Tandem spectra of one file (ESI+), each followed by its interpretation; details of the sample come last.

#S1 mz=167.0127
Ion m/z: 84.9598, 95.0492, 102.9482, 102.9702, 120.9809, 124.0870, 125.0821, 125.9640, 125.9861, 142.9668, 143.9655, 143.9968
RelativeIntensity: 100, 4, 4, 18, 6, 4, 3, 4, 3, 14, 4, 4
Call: Reads as inorganic or metal-containing ion. Estimated probability 0.80. Retention time: 353 s.

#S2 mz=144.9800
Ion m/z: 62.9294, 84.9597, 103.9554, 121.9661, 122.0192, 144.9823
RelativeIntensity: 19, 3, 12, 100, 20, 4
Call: Reads as inorganic or metal-containing ion. Estimated probability 0.80. Retention time: 361 s.

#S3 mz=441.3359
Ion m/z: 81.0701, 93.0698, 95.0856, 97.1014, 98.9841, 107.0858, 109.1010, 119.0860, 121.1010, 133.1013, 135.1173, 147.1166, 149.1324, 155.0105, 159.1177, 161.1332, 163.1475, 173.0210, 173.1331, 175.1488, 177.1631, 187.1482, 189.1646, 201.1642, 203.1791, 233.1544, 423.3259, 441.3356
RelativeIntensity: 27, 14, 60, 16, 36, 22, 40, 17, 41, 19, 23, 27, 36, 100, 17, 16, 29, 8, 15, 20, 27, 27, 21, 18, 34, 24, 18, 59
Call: Composition C29H45O3+; not identified further. Estimated probability 1.00. Retention time: 358 s.
Peak assignments: 81.0701: C6H9+ | 93.0698: C7H9+ | 95.0856: C7H11+ | 97.1014: C7H13+ | 107.0858: C8H11+ | 109.1010: C8H13+ | 119.0860: C9H11+ | 121.1010: C9H13+ | 133.1013: C10H13+ | 135.1173: C10H15+ | 147.1166: C11H15+ | 149.1324: C11H17+ | 159.1177: C12H15+ | 161.1332: C12H17+ | 163.1475: C12H19+ | 173.1331: C13H17+ | 175.1488: C13H19+ | 177.1631: C13H21+ | 187.1482: C14H19+ | 189.1646: C14H21+ | 201.1642: C15H21+ | 203.1791: C15H23+ | 233.1544: C15H21O2+ | 423.3259: C29H43O2+ loss of H2O | 441.3356: C29H45O3+ (precursor)

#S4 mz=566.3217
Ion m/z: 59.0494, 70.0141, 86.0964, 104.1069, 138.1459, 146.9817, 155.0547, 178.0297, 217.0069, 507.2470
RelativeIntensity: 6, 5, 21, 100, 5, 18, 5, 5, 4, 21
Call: Tentatively the lipid LPC 20:4 (C28H50NO7P, [M+Na]+). Estimated probability 0.54. Retention time: 365 s.
Peak assignments: 59.0494: C3H7O+ | 86.0964: C5H12N+ | 104.1069: C5H14NO+ | 146.9817: C2H5NaO4P+ | 507.2470: C25H41NaO7P+ loss of C3H9N

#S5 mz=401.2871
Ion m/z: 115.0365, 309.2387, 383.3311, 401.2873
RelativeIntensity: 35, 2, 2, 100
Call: C20H42NaO6+; most likely C20H42O6 as [M+Na]+. No structure assigned. Estimated probability 0.85. Retention time: 362 s.
Peak assignments: 115.0365: C3H8NaO3+ | 401.2873: C20H42NaO6+ (precursor)

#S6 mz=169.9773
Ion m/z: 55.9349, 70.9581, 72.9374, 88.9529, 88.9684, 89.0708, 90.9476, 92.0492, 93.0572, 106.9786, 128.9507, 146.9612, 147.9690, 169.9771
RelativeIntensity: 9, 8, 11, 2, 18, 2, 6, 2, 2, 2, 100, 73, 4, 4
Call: Reads as inorganic or metal-containing ion. Estimated probability 0.80. Retention time: 368 s.

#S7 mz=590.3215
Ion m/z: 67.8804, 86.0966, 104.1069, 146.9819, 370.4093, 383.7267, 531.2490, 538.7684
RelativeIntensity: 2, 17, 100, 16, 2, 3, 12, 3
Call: Tentatively the lipid LPC 22:6 (C30H50NO7P, [M+Na]+). Estimated probability 0.60. Retention time: 363 s.
Peak assignments: 86.0966: C5H12N+ | 104.1069: C5H14NO+ | 146.9819: C2H5NaO4P+ | 531.2490: C27H41NaO7P+ loss of C3H9N

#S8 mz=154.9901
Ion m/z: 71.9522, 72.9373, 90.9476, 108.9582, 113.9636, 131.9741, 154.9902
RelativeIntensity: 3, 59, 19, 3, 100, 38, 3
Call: Reads as inorganic or metal-containing ion. Estimated probability 0.80. Retention time: 369 s.

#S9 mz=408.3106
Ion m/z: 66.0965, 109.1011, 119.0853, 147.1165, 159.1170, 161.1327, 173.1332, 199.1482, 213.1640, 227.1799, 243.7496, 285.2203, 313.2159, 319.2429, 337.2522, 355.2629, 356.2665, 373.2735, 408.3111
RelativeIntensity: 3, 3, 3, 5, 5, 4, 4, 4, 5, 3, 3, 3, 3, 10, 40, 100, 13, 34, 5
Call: Likely 7alpha-hydroxy-3-oxo-5beta-cholan-24-oate, CC(CCC(=O)O)C1CCC2C3C(O)CC4CC(=O)CCC4(C)C3CCC12C or a close isomer (C24H38O4, [M+NH4]+). Estimated probability 0.84. Retention time: 348 s.
Peak assignments: 147.1165: C11H15+ | 159.1170: C12H15+ | 161.1327: C12H17+ | 213.1640: C16H21+ | 319.2429: C24H31+ loss of H11NO4 | 337.2522: C24H33O+ loss of H9NO3 | 355.2629: C24H35O2+ loss of 2 H2O + NH3 | 373.2735: C24H37O3+ loss of H2O + NH3 | 408.3111: C24H42NO4+ (precursor)
Ranked candidates for C24H38O4 [M+NH4]+: 12alpha-hydroxy-3-oxo-5beta-cholan-24-oate, CC(CCC(=O)O)C1CCC2C3CCC4CC(=O)CCC4(C)C3CC(O)C12C 28% | 7alpha-hydroxy-3-oxo-5beta-cholan-24-oate, CC(CCC(=O)O)C1CCC2C3C(O)CC4CC(=O)CCC4(C)C3CCC12C 21% | CC(CCC(=O)O)C1CCC2C3CC(=O)C4CC(O)CCC4(C)C3CCC12C 3% | something else 48%

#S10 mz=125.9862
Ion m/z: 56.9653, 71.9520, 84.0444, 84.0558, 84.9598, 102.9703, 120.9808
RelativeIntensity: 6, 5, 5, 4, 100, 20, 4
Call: Probably not a sample metabolite as such: calcium adduct ion, CaC3H4NO2+. Estimated probability 0.65. Retention time: 365 s.

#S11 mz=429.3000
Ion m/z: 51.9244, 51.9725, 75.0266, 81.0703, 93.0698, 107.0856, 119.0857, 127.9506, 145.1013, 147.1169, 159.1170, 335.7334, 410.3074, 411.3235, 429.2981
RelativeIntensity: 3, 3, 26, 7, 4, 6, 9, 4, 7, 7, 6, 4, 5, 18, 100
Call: Ion formula probably C27H41O4+. Retention time: 356 s.

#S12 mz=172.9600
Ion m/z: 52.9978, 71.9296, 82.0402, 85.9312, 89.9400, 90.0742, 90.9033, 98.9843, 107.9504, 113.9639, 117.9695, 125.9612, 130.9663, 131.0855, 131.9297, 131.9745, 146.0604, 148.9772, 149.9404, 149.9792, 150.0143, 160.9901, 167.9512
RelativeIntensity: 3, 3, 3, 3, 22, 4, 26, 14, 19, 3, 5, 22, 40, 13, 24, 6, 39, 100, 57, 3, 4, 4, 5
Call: Reads as inorganic or metal-containing ion. Estimated probability 0.80. Retention time: 355 s.

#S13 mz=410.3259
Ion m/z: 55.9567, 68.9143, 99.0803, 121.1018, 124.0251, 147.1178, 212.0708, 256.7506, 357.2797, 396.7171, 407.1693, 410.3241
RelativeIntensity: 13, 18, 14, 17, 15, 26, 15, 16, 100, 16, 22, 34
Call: Composition C24H44NO4+; not identified further. Retention time: 344 s.

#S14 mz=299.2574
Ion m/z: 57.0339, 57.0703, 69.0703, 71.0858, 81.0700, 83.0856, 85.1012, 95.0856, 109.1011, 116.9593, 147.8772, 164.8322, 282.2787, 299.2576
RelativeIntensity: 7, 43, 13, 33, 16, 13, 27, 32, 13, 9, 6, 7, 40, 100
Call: Probably MG 15:0, C18H36O4, as [M+H-H2O]+. Estimated probability 0.77. Retention time: 355 s.
Peak assignments: 57.0339: C3H5O+ | 57.0703: C4H9+ | 69.0703: C5H9+ | 71.0858: C5H11+ | 81.0700: C6H9+ | 83.0856: C6H11+ | 85.1012: C6H13+ | 95.0856: C7H11+ | 109.1011: C8H13+ | 299.2576: C18H35O3+ (precursor)

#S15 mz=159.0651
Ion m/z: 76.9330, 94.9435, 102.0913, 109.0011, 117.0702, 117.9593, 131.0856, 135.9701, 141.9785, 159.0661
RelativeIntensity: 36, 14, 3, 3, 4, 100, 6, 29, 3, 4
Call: Reads as inorganic or metal-containing ion. Estimated probability 0.80. Retention time: 354 s.

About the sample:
Sample origin: Rattus
Mass spectrometer: Q Exactive
Preparation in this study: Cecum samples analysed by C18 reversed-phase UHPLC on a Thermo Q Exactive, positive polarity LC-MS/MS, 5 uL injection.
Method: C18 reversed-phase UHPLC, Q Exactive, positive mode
Material: cecum
Study: SEED - Rat Cecum
Keywords: SEED, CMI, rat, cecum
